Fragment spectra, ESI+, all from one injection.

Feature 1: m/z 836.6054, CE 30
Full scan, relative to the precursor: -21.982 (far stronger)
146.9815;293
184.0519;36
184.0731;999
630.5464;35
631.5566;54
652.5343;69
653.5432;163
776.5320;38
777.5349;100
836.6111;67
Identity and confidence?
Tentative composition C48H85NO8P+. The selected precursor is its M+2 isotope peak. Confidence 0.52. Retention time: 13.7 min.

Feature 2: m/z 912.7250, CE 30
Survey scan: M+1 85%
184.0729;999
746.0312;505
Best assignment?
Tentatively the lipid PC 44:4 (C52H96NO8P, [M+NH4]+). The selected precursor is its M+1 isotope peak. Confidence 0.65. Retention time: 13.7 min.

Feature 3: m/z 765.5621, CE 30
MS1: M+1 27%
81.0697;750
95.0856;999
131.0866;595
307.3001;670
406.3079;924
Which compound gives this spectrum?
Tentatively the lipid PC O-36:6 (C44H78NO7P, [M+H]+). The selected precursor is its M+1 isotope peak. Confidence 0.67. Retention time: 13.7 min.

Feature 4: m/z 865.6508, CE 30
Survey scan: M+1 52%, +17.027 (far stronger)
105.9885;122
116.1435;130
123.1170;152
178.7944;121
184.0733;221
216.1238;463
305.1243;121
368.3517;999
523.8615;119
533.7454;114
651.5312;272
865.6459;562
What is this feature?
By mass alone: 123.1170 C9H15+, 116.1435 C7H18N+. Formula: undetermined. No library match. Retention time: 13.8 min.

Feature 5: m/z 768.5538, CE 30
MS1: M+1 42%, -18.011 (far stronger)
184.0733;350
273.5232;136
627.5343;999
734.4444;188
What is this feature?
Ion formula C43H79NO8P+; adduct and structure open. Class: Glycerophospholipids. Confidence 0.97. Retention time: 13.8 min.
Peaks:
- 627.5343: C41H71O4+
- 184.0733: C5H15NO4P+

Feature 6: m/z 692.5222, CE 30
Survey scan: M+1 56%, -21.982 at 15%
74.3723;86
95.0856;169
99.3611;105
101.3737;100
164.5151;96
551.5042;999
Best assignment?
Ion formula C37H75NO8P+; adduct and structure open. Retention time: 13.9 min.

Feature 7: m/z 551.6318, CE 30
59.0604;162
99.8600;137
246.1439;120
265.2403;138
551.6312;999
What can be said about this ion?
Tentative composition C38H80N+. The selected precursor is its M+1 isotope peak. The spectrum may be mixed. Retention time: 13.9 min.

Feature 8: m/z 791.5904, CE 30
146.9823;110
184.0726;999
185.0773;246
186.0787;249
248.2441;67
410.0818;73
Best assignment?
Tentative composition C42H84N2O9P+. Confidence 0.58. The spectrum may be mixed. Retention time: 14.1 min.
Peaks:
- 184.0726: C5H15NO4P+

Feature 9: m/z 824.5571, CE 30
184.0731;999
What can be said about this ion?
Probably PC 36:2, C44H84NO8P, as [M+K]+. Another ion of the same compound would help confirm this. Confidence 0.72. The spectrum may be mixed. Retention time: 14.1 min.

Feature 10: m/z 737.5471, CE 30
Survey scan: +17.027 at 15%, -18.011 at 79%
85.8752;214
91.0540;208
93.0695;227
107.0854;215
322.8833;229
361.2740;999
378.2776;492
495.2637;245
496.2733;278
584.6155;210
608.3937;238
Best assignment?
By mass alone: 107.0854 C8H11+, 93.0695 C7H9+, 91.0540 C7H7+. Formula: undetermined. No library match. Retention time: 14.2 min.

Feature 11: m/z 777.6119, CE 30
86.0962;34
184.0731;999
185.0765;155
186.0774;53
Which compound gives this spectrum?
Tentative composition C42H86N2O8P+. Another ion of the same compound would help confirm this. Confidence 0.84. The spectrum may be mixed. Retention time: 14.2 min.
Peaks:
- 184.0731: C5H15NO4P+

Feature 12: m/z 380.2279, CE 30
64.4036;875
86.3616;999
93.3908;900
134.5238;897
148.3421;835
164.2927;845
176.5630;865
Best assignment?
Tentative composition C17H34NO8+. Another ion of the same compound would help confirm this. Some main peaks are unassigned, so the spectrum may be mixed. Retention time: 14.2 min.

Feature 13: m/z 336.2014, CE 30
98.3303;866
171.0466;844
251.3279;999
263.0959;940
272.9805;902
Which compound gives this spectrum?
Tentative composition C15H30NO7+. Another ion of the same compound would help confirm this. Some main peaks are unassigned, so the spectrum may be mixed. Retention time: 14.2 min.

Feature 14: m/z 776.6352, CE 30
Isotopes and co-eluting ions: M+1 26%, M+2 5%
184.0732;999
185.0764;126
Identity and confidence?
Probably SM 38:1;O3, C43H88N2O7P, as [M]+. The selected precursor is its M+1 isotope peak. Confidence 0.79. Retention time: 14.2 min.

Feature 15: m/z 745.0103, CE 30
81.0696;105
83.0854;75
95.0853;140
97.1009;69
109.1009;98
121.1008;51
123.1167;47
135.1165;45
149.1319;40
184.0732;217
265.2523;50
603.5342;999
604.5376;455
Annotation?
By mass alone: 121.1008 C9H13+, 109.1009 C8H13+, 97.1009 C7H13+, 95.0853 C7H11+, 83.0854 C6H11+, 81.0696 C6H9+. Formula: undetermined. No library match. Retention time: 14.2 min.

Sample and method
MS platform: Thermo Orbitrap ID-X Tribrid
Sample: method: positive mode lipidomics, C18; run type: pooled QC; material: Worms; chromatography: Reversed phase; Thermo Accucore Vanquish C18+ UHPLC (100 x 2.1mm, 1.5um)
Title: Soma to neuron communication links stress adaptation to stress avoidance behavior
